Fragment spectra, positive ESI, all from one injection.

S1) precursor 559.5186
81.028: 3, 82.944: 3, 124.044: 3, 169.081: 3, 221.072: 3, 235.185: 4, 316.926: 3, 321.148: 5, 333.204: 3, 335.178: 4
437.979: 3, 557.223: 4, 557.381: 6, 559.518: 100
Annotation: Tentative composition C34H68N2NaO2+. This ion alone may not settle the call. tR 619 s.

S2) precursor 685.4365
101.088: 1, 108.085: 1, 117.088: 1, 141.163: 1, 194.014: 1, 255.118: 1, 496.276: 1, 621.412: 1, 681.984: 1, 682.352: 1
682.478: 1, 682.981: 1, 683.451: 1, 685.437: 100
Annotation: The ion is C42H63NaO4P+. This ion alone may not settle the call. tR 602 s.

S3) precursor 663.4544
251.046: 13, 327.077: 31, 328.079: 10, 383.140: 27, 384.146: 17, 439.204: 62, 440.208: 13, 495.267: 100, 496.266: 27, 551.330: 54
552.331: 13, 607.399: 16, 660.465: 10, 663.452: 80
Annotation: Peaks explained: 383.140 C22H24O4P+, 327.077 C18H16O4P+, 251.046 C12H12O4P+. [M+H]+ of C42H63O4P, probably Tris(2,4-di-tert-butylphenyl)phosphate, CC(C)(C)c1ccc(OP(=O)(Oc2ccc(C(C)(C)C)cc2C(C)(C)C)Oc2ccc(C(C)(C)C)cc2C(C)(C)C)c(C(C)(C)C)c1. tR 603 s.

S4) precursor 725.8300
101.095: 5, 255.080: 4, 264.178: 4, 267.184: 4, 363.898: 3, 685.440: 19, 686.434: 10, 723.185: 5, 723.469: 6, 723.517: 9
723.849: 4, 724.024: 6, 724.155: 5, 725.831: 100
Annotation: Not annotated. tR 613 s.

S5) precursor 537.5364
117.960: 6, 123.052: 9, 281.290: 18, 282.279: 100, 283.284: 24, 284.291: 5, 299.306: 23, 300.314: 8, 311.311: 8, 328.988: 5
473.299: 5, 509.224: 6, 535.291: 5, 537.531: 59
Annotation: C34H69N2O2+; most likely C34H68N2O2 as [M+H]+. No structure assigned. This scan alone may not settle the call. Confidence 0.84. tR 621 s.
Candidates for C34H68N2O2 [M+H]+, with the chance of each: 31% N-[2-(hexadecanoylamino)ethyl]hexadecanamide, CCCCCCCCCCCCCCCC(=O)NCCNC(=O)CCCCCCCCCCCCCCC; 4% 2-hexyl-N-[2-(2-hexyldecanoylamino)ethyl]decanamide, CCCCCCCCC(CCCCCC)C(=O)NCCNC(=O)C(CCCCCC)CCCCCCCC; 65% not listed

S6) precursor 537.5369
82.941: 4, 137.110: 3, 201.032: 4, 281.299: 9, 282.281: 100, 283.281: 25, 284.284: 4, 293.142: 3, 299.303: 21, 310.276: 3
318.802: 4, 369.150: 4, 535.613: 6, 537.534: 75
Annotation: The ion is C34H69N2O2+. This scan alone may not settle the call. tR 622 s.

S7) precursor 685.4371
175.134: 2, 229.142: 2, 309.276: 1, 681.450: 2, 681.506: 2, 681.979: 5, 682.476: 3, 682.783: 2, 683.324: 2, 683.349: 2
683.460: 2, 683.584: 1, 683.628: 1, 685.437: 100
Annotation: The ion is C42H63NaO4P+. This ion alone may not settle the call. tR 601 s.

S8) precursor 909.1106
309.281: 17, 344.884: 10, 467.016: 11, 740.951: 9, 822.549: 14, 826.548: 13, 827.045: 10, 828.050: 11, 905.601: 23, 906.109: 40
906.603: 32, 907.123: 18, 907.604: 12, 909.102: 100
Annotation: No confident match or formula. tR 591 s.

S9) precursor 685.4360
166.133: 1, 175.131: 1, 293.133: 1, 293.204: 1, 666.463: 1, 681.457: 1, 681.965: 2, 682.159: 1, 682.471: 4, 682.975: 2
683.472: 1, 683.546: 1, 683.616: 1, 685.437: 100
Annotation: The ion is C42H63NaO4P+. This ion alone may not settle the call. tR 602 s.

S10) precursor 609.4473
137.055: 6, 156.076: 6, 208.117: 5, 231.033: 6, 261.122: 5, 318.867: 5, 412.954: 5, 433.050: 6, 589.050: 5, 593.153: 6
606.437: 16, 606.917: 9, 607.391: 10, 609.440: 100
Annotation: By mass alone: 156.076 C6H10N3O2+. tR 615 s.

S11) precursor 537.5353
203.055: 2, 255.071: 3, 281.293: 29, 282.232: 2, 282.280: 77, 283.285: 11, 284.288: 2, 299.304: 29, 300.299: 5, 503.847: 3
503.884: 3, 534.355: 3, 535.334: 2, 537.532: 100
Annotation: Main product ions: 299.304 C18H39N2O+, 281.293 C18H37N2+. Tentative composition C34H69N2O2+. tR 623 s.

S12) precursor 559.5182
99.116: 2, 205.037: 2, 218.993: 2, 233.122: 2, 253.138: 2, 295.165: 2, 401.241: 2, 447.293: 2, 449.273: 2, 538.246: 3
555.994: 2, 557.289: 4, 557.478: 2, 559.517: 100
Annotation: Tentative composition C34H68N2NaO2+. This ion alone may not settle the call. tR 620 s.
